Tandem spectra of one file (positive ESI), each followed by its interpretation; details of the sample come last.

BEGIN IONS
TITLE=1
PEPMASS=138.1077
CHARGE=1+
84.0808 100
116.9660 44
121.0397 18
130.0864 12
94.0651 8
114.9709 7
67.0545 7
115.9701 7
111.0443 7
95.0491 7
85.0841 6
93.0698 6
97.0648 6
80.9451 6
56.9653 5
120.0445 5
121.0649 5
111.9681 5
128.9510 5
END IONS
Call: No confident match or formula. tR 1.3 min.

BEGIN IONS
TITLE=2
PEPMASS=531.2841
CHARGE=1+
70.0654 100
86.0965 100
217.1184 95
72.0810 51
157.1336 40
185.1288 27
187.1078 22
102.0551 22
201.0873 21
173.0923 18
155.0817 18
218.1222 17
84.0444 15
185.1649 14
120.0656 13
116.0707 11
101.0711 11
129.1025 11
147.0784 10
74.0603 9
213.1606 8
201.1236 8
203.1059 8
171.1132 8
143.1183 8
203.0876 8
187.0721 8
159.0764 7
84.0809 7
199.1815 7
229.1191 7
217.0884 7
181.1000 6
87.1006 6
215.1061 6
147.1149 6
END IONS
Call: Fragments with one fitting formula: 120.0656 C4H10NO3+, 116.0707 C5H10NO2+, 102.0551 C4H8NO2+, 101.0711 C4H9N2O+, 86.0965 C5H12N+, 84.0809 C5H10N+, 84.0444 C4H6NO+, 74.0603 C3H8NO+, 72.0810 C4H10N+, 70.0654 C4H8N+. Commonly read as 86.0965 (leucine or isoleucine immonium), 84.0444 (glutamate or glutamine fragment), 70.0654 (proline immonium), though other structures fit. tR 1.4 min.

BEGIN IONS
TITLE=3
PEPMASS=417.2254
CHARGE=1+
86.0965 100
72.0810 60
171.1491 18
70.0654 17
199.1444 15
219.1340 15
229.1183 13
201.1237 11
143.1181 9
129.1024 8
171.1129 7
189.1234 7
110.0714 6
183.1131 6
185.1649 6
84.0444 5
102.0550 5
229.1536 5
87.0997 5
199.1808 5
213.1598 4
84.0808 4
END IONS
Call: Fragments with one fitting formula: 102.0550 C4H8NO2+, 86.0965 C5H12N+, 84.0444 C4H6NO+, 72.0810 C4H10N+, 70.0654 C4H8N+. Commonly read as 86.0965 (leucine or isoleucine immonium), 70.0654 (proline immonium), though other structures fit. tR 1.7 min.

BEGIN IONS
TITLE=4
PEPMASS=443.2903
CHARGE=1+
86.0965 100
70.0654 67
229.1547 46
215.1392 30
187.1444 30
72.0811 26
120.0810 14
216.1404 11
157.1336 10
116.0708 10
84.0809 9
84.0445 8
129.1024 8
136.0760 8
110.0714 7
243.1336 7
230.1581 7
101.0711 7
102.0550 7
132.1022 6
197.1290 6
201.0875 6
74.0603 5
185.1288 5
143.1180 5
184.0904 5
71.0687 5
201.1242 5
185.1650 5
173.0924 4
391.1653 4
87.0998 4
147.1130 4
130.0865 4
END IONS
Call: Fragments with one fitting formula: 120.0810 C8H10N+, 116.0708 C5H10NO2+, 102.0550 C4H8NO2+, 101.0711 C4H9N2O+, 86.0965 C5H12N+, 84.0809 C5H10N+, 84.0445 C4H6NO+, 74.0603 C3H8NO+, 72.0811 C4H10N+, 70.0654 C4H8N+. Commonly read as 86.0965 (leucine or isoleucine immonium), 70.0654 (proline immonium), though other structures fit. Tentative formulas, best first: C26H39N2O4+ (score 0.33, explains 89%). tR 2.5 min.

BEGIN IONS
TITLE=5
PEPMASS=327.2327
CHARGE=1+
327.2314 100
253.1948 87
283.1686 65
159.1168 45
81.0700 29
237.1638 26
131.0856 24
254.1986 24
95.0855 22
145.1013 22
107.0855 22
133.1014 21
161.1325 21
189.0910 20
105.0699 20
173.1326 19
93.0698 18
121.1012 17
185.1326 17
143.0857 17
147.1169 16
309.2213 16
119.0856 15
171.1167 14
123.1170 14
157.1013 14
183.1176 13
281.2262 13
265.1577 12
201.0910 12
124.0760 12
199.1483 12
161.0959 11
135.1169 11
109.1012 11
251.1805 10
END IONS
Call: Precursor loses H2O to 309.2213, CH2O2 to 281.2262. Fragments with one fitting formula: 173.1326 C13H17+, 171.1167 C13H15+, 161.1325 C12H17+, 159.1168 C12H15+, 157.1013 C12H13+, 147.1169 C11H15+, 145.1013 C11H13+, 143.0857 C11H11+, 135.1169 C10H15+, 133.1014 C10H13+, 131.0856 C10H11+, 123.1170 C9H15+, 121.1012 C9H13+, 119.0856 C9H11+, 109.1012 C8H13+, 107.0855 C8H11+, 105.0699 C8H9+, 95.0855 C7H11+, 93.0698 C7H9+, 81.0700 C6H9+. tR 3.5 min.

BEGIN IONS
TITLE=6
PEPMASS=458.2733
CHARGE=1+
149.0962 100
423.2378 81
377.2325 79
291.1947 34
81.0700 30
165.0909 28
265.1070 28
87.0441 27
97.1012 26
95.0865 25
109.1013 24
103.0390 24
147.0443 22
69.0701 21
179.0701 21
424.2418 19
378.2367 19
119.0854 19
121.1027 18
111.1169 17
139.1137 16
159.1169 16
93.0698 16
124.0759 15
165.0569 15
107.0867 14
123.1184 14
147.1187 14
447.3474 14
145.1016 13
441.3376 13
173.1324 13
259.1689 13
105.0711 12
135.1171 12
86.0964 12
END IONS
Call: Precursor loses H2O + NH3 to 423.2378. Fragments with one fitting formula: 173.1324 C13H17+, 159.1169 C12H15+, 145.1016 C11H13+, 135.1171 C10H15+, 119.0854 C9H11+, 111.1169 C8H15+, 109.1013 C8H13+, 103.0390 C4H7O3+, 97.1012 C7H13+, 95.0865 C7H11+, 93.0698 C7H9+, 87.0441 C4H7O2+, 86.0964 C5H12N+, 81.0700 C6H9+, 69.0701 C5H9+. tR 4.6 min.

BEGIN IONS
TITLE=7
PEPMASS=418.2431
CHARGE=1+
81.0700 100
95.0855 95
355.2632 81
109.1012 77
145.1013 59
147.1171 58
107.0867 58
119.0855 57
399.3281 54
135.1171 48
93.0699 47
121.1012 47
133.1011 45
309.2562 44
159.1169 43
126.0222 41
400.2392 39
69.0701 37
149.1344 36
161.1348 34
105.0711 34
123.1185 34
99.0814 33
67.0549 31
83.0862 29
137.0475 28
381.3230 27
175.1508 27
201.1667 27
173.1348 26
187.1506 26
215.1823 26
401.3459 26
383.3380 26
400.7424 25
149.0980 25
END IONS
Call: Fragments with one fitting formula: 159.1169 C12H15+, 147.1171 C11H15+, 145.1013 C11H13+, 135.1171 C10H15+, 133.1011 C10H13+, 121.1012 C9H13+, 119.0855 C9H11+, 109.1012 C8H13+, 107.0867 C8H11+, 99.0814 C6H11O+, 95.0855 C7H11+, 93.0699 C7H9+, 83.0862 C6H11+, 81.0700 C6H9+, 69.0701 C5H9+, 67.0549 C5H7+. tR 4.8 min.

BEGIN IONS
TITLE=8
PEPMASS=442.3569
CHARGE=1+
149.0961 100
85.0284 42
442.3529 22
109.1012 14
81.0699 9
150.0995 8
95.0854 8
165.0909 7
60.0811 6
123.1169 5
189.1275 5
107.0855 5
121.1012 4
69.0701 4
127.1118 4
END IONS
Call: Fragments with one fitting formula: 123.1169 C9H15+, 109.1012 C8H13+, 95.0854 C7H11+, 85.0284 C4H5O2+, 81.0699 C6H9+, 60.0811 C3H10N+. Commonly read as 85.0284 (the acylcarnitine marker), though other structures fit. tR 5.1 min.

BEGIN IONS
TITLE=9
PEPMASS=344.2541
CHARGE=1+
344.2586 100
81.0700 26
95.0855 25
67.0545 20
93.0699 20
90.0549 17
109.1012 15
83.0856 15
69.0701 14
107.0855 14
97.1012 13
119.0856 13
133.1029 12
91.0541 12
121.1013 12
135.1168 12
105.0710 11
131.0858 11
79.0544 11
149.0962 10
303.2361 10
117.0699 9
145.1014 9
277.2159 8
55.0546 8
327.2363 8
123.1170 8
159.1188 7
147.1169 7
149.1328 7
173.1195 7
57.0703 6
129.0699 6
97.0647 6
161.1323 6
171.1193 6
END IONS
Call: Fragments with one fitting formula: 161.1323 C12H17+, 149.1328 C11H17+, 147.1169 C11H15+, 135.1168 C10H15+, 131.0858 C10H11+, 129.0699 C10H9+, 123.1170 C9H15+, 121.1013 C9H13+, 119.0856 C9H11+, 117.0699 C9H9+, 109.1012 C8H13+, 107.0855 C8H11+, 105.0710 C8H9+, 97.1012 C7H13+, 95.0855 C7H11+, 93.0699 C7H9+, 91.0541 C7H7+, 90.0549 C3H8NO2+, 83.0856 C6H11+, 81.0700 C6H9+, 79.0544 C6H7+, 69.0701 C5H9+, 67.0545 C5H7+, 57.0703 C4H9+, 55.0546 C4H7+. Commonly read as 91.0541 (benzyl or tropylium), though other structures fit. Tentative formulas, best first: C17H34N3O4+ (score 0.32, explains 91%). tR 5.4 min.

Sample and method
Source: Mus musculus
Mass spectrometer: Q-Exactive
Preparation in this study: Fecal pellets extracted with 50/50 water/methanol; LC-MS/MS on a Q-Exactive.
Sample: dose: 6 weeks; treatment: room air control; latitude and longitude as deposited: 32.84 N, 117.26 W; cage: 8; extract: 50/50 water/methanol; medium: high-fat diet; genotype: LDLR knockout; setting: On counter; material: feces; time: collection 13
Data set: Mouse Fecal Metabolites
